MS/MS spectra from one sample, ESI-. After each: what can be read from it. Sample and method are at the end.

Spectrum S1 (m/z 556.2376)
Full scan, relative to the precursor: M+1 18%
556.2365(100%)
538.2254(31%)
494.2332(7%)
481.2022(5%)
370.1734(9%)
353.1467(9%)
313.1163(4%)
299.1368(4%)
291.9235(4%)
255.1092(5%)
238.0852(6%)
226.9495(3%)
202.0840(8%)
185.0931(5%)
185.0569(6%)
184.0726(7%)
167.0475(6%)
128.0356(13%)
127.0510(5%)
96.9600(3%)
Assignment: Likely formula C22H35N7O10 ([M-H]-, ion C22H34N7O10-). A better scan would help confirm this. Confidence 0.84. Retention 84 s. Collision energy 30.
Annotated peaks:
  127.0510 C5H7N2O2-
  128.0356 C5H6NO3-
  184.0726 C7H10N3O3-
  185.0569 C7H9N2O4-
  185.0931 C8H13N2O3-
  238.0852 C11H8N7-
  299.1368 C12H19N4O5-
  313.1163 C12H17N4O6-
  353.1467 C15H21N4O6-
  370.1734 C15H24N5O6-
  538.2254 C22H32N7O9- (loss of H2O)
  556.2365 C22H34N7O10- (precursor)

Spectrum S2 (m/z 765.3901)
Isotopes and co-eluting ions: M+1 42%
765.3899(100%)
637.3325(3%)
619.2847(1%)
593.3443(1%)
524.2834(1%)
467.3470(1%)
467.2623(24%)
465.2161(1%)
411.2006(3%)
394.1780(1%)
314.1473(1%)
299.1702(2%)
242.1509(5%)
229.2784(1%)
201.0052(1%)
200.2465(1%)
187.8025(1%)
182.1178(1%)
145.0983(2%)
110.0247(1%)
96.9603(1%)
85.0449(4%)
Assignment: Likely formula C33H54N10O11 ([M-H]-, ion C33H53N10O11-). Confidence 0.75. Retention 84 s. Collision energy 30.
Annotated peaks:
  110.0247 C5H4NO2-
  145.0983 C6H13N2O2-
  242.1509 C11H20N3O3-
  314.1473 C12H20N5O5-
  467.3470 C22H43N8O3-
  619.2847 C27H39N8O9-
  765.3899 C33H53N10O11- (precursor)

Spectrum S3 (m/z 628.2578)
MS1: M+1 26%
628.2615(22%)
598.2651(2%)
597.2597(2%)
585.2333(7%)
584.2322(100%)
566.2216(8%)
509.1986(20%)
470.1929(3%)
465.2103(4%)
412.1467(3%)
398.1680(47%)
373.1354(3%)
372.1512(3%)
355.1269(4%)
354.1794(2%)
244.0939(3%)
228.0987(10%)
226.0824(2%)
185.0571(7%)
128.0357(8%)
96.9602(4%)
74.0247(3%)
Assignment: Likely formula C25H39N7O12 ([M-H]-, ion C25H38N7O12-). Confidence 0.89. Retention 85 s. Collision energy 30.
Annotated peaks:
  128.0357 C5H6NO3-
  185.0571 C7H9N2O4-
  228.0987 C9H14N3O4-
  355.1269 C14H19N4O7-
  509.1986 C18H31N5O12-•
  566.2216 C23H32N7O10- (loss of C2H6O2)
  584.2322 C23H34N7O11- (loss of C2H4O)
  628.2615 C25H38N7O12- (precursor)

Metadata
Sample origin: Lacticaseibacillus casei
Mass spectrometer: Thermo Orbitrap Exploris 120
Sample: time: 2 hours; method: negative ion mode, reversed phase; treatment: hydrogen peroxide oxidative stress; genotype: evolved strain; medium: MRS; dose: 1.5 mM; material: bacterial cells
Study: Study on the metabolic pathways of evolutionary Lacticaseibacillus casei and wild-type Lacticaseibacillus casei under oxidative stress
